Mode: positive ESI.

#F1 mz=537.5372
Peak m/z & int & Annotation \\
281.2960 & 11 & C18H37N2+ \\
282.2792 & 100 & C18H36NO+ \\
283.2816 & 19 &  \\
299.3058 & 21 & C18H39N2O+ \\
300.3093 & 5 &  \\
537.5331 & 5 & C34H69N2O2+ (precursor) \\
Interpretation: Tentatively N-[2-(hexadecanoylamino)ethyl]hexadecanamide, CCCCCCCCCCCCCCCC(=O)NCCNC(=O)CCCCCCCCCCCCCCC or a related isomer (C34H68N2O2, [M+H]+). Likely class: Fatty Acyls. (p = 0.68). It comes off at 12.0 min.
Candidates for C34H68N2O2 [M+H]+, with the chance of each: N-[2-(hexadecanoylamino)ethyl]hexadecanamide, CCCCCCCCCCCCCCCC(=O)NCCNC(=O)CCCCCCCCCCCCCCC (0.68) | not listed (0.32)

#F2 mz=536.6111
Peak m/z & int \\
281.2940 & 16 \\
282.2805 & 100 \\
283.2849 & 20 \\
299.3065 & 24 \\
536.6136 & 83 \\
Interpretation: Tentative composition C37H78N+. Some main peaks are unassigned, so the spectrum may be mixed. It comes off at 12.0 min.

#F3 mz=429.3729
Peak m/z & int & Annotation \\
135.0808 & 8 & C9H11O+ \\
149.0967 & 13 & C10H13O+ \\
163.1118 & 12 & C11H15O+ \\
165.0911 & 100 & C10H13O2+ \\
166.0932 & 7 &  \\
177.0895 & 17 &  \\
191.1060 & 17 & C12H15O2+ \\
205.1226 & 18 & C13H17O2+ \\
219.1377 & 14 & C14H19O2+ \\
429.3725 & 15 & C29H49O2+ (precursor) \\
Interpretation: Tentative composition C29H49O2+. (p = 0.58). It comes off at 10.7 min.
Candidates, with the chance of each: Cc1c(C)c2c(c(C)c1O)C=CC(C)(CCCC(C)CCCC(C)CCCC(C)C)O2 as [M+H]+ (0.30) | Tocopherylquinone, CC1=C(C)C(=O)C(CCC(C)(O)CCCC(C)CCCC(C)CCCC(C)C)=C(C)C1=O as [M+H-H2O]+ (0.07) | not listed (0.63)

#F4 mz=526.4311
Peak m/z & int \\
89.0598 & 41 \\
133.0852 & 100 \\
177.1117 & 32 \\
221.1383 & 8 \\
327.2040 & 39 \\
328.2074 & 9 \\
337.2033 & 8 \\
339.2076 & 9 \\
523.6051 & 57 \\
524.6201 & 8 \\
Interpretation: Likely formula C27H56O8 ([M+NH4]+, ion C27H60NO8+). Likely class: Organooxygen compounds. A better scan would help confirm this. (p = 0.92). It comes off at 8.2 min.
Candidates for C27H56O8 [M+NH4]+, with the chance of each: CCCCCCCCCCCCCOCCOCCOCCOCCOCCOCCOCCO (0.15) | CCCCCCCCCCCC(C)OCCOCCOCCOCCOCCOCCOCCO (in silico) (0.08) | not listed (0.77)

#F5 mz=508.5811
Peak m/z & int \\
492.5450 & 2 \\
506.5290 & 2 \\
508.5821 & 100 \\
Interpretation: Ion formula C35H74N+; adduct and structure open. A better scan would help confirm this. It comes off at 10.7 min.

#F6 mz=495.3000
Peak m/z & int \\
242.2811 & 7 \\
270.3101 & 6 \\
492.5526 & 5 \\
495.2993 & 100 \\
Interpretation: Ion formula C29H45NaO3P+; adduct and structure open. This ion alone may not settle the call. It comes off at 9.8 min.

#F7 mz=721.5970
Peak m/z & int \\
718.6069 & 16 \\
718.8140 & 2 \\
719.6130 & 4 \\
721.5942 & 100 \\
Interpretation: Tentative composition C42H82NaO7+. This ion alone may not settle the call. It comes off at 11.3 min.

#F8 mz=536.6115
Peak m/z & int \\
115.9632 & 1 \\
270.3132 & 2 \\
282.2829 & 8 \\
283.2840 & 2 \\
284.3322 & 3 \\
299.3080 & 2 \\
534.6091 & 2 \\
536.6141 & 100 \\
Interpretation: Tentative composition C37H78N+. It comes off at 12.1 min.

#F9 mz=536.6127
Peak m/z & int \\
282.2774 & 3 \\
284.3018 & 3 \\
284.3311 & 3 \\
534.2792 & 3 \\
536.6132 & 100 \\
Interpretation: Tentative composition C37H78N+. It comes off at 12.6 min.

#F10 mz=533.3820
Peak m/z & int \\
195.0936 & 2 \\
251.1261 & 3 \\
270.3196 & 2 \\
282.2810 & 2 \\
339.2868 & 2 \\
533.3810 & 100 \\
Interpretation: Tentative composition C30H54NaO6+. It comes off at 9.7 min.

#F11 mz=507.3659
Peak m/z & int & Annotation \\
195.0989 & 6 & C9H16NaO3+ \\
251.1277 & 2 & C14H19O4+ \\
313.2757 & 3 &  \\
507.3663 & 100 & C28H52NaO6+ (precursor) \\
Interpretation: Tentative composition C28H52NaO6+. It comes off at 9.6 min.

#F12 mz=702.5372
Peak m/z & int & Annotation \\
89.0601 & 25 & C4H9O2+ \\
131.0710 & 8 & C6H11O3+ \\
133.0865 & 100 & C6H13O3+ \\
177.1108 & 38 &  \\
184.0731 & 16 & C9H12O4+• \\
221.1376 & 10 & C10H21O5+ \\
459.2776 & 8 &  \\
503.3083 & 48 & C22H47O12+ \\
504.3100 & 15 &  \\
702.5392 & 26 & C35H76NO12+ (precursor) \\
Interpretation: Tentative composition C35H76NO12+. (p = 0.63). It comes off at 8.1 min.
Candidates for C35H72O12 [M+NH4]+, with the chance of each: CCCCCCCCCCCCCOCCOCCOCCOCCOCCOCCOCCOCCOCCOCCOCCO (0.26) | CCCCCCCCCCCC(C)OCCOCCOCCOCCOCCOCCOCCOCCOCCOCCOCCO (in silico) (0.04) | not listed (0.70)

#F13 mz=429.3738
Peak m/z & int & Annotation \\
95.0871 & 10 &  \\
149.0980 & 23 &  \\
163.1104 & 17 &  \\
165.0919 & 100 & C10H13O2+ \\
177.0908 & 22 & C11H13O2+ \\
191.1075 & 32 & C12H15O2+ \\
205.1231 & 23 & C13H17O2+ \\
233.1555 & 9 &  \\
303.2331 & 8 & C20H31O2+ \\
429.3698 & 30 & C29H49O2+ (precursor) \\
Interpretation: Ion formula C29H49O2+; adduct and structure open. Likely class: Prenol lipids. A better scan would help confirm this. (p = 0.91). It comes off at 10.7 min.
Candidates for C29H48O2 [M+H]+, with the chance of each: C=C(C)CCCC(C)CCCC(C)CCCC1(C)CCc2c(C)c(O)c(C)c(C)c2O1 (0.30) | C=C(C)C(CCC(C)CCCC(C)C)CCC1(C)CCc2c(C)c(O)c(C)c(C)c2O1 (0.03) | not listed (0.67)

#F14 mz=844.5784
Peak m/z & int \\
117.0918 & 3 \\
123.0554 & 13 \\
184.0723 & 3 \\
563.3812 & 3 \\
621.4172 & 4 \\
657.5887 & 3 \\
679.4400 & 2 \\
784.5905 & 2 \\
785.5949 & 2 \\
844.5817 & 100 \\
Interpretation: Small ions: 123.0554 C6H7N2O+, 117.0918 C6H13O2+. It comes off at 10.5 min.

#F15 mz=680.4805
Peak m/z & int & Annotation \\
439.2015 & 18 &  \\
495.2672 & 83 & C30H40O4P+ \\
496.2710 & 28 &  \\
551.3293 & 100 & C34H48O4P+ \\
552.3276 & 32 &  \\
607.3893 & 87 & C38H56O4P+ \\
608.3920 & 37 &  \\
609.4002 & 9 &  \\
663.4536 & 56 & C42H64O4P+ \\
664.4574 & 28 &  \\
Interpretation: Likely Tris(2,4-di-tert-butylphenyl)phosphate, CC(C)(C)c1ccc(OP(=O)(Oc2ccc(C(C)(C)C)cc2C(C)(C)C)Oc2ccc(C(C)(C)C)cc2C(C)(C)C)c(C(C)(C)C)c1 (C42H63O4P, [M+NH4]+). (p = 0.80). It comes off at 11.8 min.
Candidates for C42H63O4P [M+NH4]+, with the chance of each: Tris(2,4-di-tert-butylphenyl)phosphate, CC(C)(C)c1ccc(OP(=O)(Oc2ccc(C(C)(C)C)cc2C(C)(C)C)Oc2ccc(C(C)(C)C)cc2C(C)(C)C)c(C(C)(C)C)c1 (0.80) | not listed (0.20)

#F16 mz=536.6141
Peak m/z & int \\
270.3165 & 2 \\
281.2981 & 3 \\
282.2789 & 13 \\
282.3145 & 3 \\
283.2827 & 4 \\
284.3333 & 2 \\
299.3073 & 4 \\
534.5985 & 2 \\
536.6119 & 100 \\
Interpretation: Tentative composition C37H78N+. It comes off at 12.1 min.

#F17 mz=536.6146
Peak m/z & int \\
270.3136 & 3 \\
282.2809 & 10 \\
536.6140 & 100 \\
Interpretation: Tentative composition C37H78N+. A better scan would help confirm this. It comes off at 12.6 min.

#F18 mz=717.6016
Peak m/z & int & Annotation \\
341.3045 & 10 & C21H41O3+ \\
411.3439 & 11 & C23H48NaO4+ \\
433.3264 & 11 &  \\
607.5773 & 11 & C41H76NaO+ \\
608.5558 & 7 & C42H72O2+• \\
717.6035 & 100 & C43H82NaO6+ (precursor) \\
Interpretation: Tentative composition C43H82NaO6+. (p = 0.78). It comes off at 11.3 min.

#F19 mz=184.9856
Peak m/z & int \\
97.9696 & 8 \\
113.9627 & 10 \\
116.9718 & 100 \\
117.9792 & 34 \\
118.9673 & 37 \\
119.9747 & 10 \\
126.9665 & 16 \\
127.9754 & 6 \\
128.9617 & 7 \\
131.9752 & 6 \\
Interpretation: Reads as inorganic or metal-containing ion. (p = 0.80). It comes off at 13.2 min.

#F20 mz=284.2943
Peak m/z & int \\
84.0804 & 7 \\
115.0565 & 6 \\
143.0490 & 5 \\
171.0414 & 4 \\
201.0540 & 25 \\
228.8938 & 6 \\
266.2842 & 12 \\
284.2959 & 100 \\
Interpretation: Likely formula C18H37NO ([M+H]+, ion C18H38NO+). It comes off at 9.8 min.

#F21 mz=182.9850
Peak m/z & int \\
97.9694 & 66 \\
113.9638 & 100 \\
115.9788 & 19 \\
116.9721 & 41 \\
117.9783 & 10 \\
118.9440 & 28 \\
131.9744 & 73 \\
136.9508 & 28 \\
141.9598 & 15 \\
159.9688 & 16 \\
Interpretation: Reads as inorganic or metal-containing ion. (p = 0.80). It comes off at 13.4 min.

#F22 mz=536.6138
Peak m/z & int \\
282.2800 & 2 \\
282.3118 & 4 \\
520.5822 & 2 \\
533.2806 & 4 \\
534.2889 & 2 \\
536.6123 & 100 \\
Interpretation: Tentative composition C37H78N+. A better scan would help confirm this. It comes off at 12.9 min.

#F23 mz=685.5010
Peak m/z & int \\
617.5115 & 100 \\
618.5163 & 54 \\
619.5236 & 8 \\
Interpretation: Candidate ion formulas, none certain: C46H69O2S+ (score 0.12, explains 85%). It comes off at 12.6 min.

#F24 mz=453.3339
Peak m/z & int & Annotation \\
187.0365 & 100 & C9H8NaO3+ \\
188.0412 & 7 &  \\
205.0473 & 7 &  \\
453.3344 & 9 & C28H46NaO3+ (precursor) \\
Interpretation: Tentative composition C28H46NaO3+. (p = 0.58). It comes off at 10.7 min.
Candidates for C28H46O3 [M+Na]+, with the chance of each: Cc1c(O)cc2c(c1C=O)OC(C)(CCCC(C)CCCC(C)CCCC(C)C)CC2 (0.11) | Cc1cc(O)c(C=O)c2c1OC(C)(CCCC(C)CCCC(C)CCCC(C)C)CC2 (0.10) | CC(=O)c1c(O)ccc2c1OC(C)(CCCC(C)CCCC(C)CCCC(C)C)CC2 (0.06) | CC(=O)c1cc2c(cc1O)OC(C)(CCCC(C)CCCC(C)CCCC(C)C)CC2 (0.04) | not listed (0.69)

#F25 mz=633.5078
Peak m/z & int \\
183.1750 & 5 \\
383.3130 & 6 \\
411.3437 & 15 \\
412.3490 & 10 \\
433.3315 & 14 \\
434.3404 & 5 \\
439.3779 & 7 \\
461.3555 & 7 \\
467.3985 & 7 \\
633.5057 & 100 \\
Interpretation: Likely formula C37H70O6 ([M+Na]+, ion C37H70NaO6+). It comes off at 9.8 min.

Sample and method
Source given for the study: food metagenome
MS platform: maXis
Preparation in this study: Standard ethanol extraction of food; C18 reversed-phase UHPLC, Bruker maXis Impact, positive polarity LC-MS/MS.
Study design: Untargeted LC-MS/MS metabolomics of a plate of diverse complex food samples from the Global FoodOmics project. Each run is a different food item extracted with ethanol; no treatment comparison is designed.
Material: food
Extract: ethanol
Food item: buttery spread original earth balance
Method: C18 RP-UHPLC, positive polarity, maXis Impact
Dataset: GFOP - Food - Plate9 complex
